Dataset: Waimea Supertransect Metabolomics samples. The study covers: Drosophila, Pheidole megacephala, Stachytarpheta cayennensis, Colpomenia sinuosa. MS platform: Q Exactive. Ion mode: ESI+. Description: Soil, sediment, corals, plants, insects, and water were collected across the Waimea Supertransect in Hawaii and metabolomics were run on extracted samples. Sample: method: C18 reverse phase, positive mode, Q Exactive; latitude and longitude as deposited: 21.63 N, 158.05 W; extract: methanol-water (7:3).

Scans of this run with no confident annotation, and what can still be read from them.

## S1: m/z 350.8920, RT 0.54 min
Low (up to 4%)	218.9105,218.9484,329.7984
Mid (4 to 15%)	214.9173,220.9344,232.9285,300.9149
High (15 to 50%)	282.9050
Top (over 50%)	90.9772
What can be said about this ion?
Likely inorganic or metal-containing ion.

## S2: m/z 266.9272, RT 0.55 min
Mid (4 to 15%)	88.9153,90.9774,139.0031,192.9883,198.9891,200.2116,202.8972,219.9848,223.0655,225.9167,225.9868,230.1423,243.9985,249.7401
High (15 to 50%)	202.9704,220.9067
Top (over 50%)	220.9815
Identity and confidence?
Likely inorganic or metal-containing ion.

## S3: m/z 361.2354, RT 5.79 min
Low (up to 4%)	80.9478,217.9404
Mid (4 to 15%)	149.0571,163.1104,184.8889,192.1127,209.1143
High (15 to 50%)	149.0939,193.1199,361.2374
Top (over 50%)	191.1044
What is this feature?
Likely formula C20H34O4 ([M+Na]+, ion C20H34NaO4+).
Annotated peaks: 361.2374 precursor; 193.1199 C10H18NaO2+; 191.1044 C10H16NaO2+; 163.1104 C9H16NaO+; 149.0939 C8H14NaO+; 149.0571 C7H10NaO2+

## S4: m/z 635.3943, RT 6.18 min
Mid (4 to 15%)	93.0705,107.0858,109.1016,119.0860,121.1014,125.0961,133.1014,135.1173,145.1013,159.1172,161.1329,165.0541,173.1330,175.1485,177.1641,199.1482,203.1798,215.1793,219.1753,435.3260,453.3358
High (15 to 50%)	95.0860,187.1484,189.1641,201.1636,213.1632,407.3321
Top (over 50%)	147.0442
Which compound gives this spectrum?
Tentatively 3-O-Coumaroylarjunolic acid, CC1(C)CCC2(C(=O)O)CCC3(C)C(=CCC4C5(C)CC(O)C(OC(=O)C=Cc6ccc(O)cc6)C(C)(CO)C5CCC43C)C2C1 or a related isomer (C39H54O7, [M+H]+). Likely class: Prenol lipids.
Annotated peaks: 435.3260 C30H43O2+; 407.3321 C29H43O+; 219.1753 C15H23O+; 215.1793 C16H23+; 203.1798 C15H23+; 201.1636 C15H21+; 199.1482 C15H19+; 189.1641 C14H21+; 187.1484 C14H19+; 177.1641 C13H21+; 175.1485 C13H19+; 173.1330 C13H17+; 161.1329 C12H17+; 159.1172 C12H15+; 147.0442 C9H7O2+; 145.1013 C11H13+; 135.1173 C10H15+; 133.1014 C10H13+; 125.0961 C8H13O+; 121.1014 C9H13+; 119.0860 C9H11+; 109.1016 C8H13+; 107.0858 C8H11+; 95.0860 C7H11+; 93.0705 C7H9+
Chance of each structure for C39H54O7 [M+H]+: 3-O-trans-p-coumaroyltormentic acid, CC1CCC2(C(=O)O)CCC3(C)C(=CCC4C5(C)CC(O)C(OC(=O)C=Cc6ccc(O)cc6)C(C)(C)C5CCC43C)C2C1(C)O, p=17%; 3-O-Coumaroylarjunolic acid, CC1(C)CCC2(C(=O)O)CCC3(C)C(=CCC4C5(C)CC(O)C(OC(=O)C=Cc6ccc(O)cc6)C(C)(CO)C5CCC43C)C2C1, p=4%; CC1(C)CCC2(C(=O)O)CCC3(C)C(=CCC4C5(C)CC(O)C(O)C(C)(COC(=O)C=Cc6ccc(O)cc6)C5CCC43C)C2C1, p=4%; 3-O-Coumaroylasiatic acid, CC1CCC2(C(=O)O)CCC3(C)C(=CCC4C5(C)CC(O)C(OC(=O)C=Cc6ccc(O)cc6)C(C)(CO)C5CCC43C)C2C1C, p=3%; not listed, p=72%

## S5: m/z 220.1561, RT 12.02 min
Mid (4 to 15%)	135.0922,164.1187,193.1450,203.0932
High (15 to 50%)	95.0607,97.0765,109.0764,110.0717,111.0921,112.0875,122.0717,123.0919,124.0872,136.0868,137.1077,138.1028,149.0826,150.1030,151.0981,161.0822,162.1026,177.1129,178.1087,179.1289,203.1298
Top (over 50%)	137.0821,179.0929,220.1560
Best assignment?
Ion formula probably C11H18N5+.
Annotated peaks: 220.1560 precursor; 203.1298 C11H15N4+ (NH3 lost); 193.1450 C10H17N4+ (HCN lost); 179.1289 C9H15N4+ (C2H3N lost); 178.1087 C8H12N5+ (C3H6 lost); 164.1187 C9H14N3+ (C2H4N2 lost); 162.1026 C9H12N3+ (C2H6N2 lost); 161.0822 C8H9N4+ (C3H9N lost); 151.0981 C7H11N4+ (C4H7N lost); 150.1030 C8H12N3+ (C3H6N2 lost); 149.0826 C7H9N4+ (C4H9N lost); 138.1028 C7H12N3+ (C4H6N2 lost); 137.1077 C8H13N2+ (C3H5N3 lost); 137.0821 C6H9N4+ (C5H9N lost); 136.0868 C7H10N3+ (C4H8N2 lost); 135.0922 C8H11N2+ (C3H7N3 lost); 124.0872 C6H10N3+ (C5H8N2 lost); 123.0919 C7H11N2+ (C4H7N3 lost); 122.0717 C6H8N3+ (C5H10N2 lost); 112.0875 C5H10N3+; 111.0921 C6H11N2+; 110.0717 C5H8N3+; 109.0764 C6H9N2+; 97.0765 C5H9N2+; 95.0607 C5H7N2+

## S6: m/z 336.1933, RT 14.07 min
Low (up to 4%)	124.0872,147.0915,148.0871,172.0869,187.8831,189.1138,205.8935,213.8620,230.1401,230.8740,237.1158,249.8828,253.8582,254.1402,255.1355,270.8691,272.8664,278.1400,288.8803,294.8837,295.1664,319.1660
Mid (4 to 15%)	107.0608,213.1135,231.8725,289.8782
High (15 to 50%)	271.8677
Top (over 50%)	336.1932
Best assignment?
Ion formula probably C18H22N7+. This ion alone may not settle the call.

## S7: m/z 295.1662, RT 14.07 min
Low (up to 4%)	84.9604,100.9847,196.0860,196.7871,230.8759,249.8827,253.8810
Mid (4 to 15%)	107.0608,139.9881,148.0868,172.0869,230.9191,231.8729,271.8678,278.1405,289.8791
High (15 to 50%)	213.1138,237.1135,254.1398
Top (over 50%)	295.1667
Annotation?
Composition C16H19N6+; not identified further. This scan alone may not settle the call.
Annotated peaks: 295.1667 precursor; 278.1405 C16H16N5+ (NH3 lost); 237.1135 C14H13N4+ (C2H6N2 lost); 213.1138 C12H13N4+ (C4H6N2 lost); 172.0869 C10H10N3+; 148.0868 C8H10N3+; 107.0608 C6H7N2+

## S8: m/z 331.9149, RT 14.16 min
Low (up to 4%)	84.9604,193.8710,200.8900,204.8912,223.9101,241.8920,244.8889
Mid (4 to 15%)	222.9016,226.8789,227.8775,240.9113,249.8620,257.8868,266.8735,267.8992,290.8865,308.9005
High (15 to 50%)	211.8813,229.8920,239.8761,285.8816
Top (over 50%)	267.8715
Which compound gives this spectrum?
Likely inorganic or metal-containing ion.
